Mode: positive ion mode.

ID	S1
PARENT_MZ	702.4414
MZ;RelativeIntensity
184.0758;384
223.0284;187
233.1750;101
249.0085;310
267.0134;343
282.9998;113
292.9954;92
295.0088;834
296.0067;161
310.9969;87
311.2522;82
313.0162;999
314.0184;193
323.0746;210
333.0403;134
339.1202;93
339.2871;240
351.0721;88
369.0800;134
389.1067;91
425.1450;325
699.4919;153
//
Unknown. Elutes at 9.6 min.

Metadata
Organism: Homo sapiens
Instrument: maXis
Study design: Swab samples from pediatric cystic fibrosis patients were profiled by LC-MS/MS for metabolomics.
Method: maXis LC-MS/MS
Clinical group: pediatric cystic fibrosis
Data set: Pediatric CF samples
Tags: Cystic fibrosis, pediatric
MassIVE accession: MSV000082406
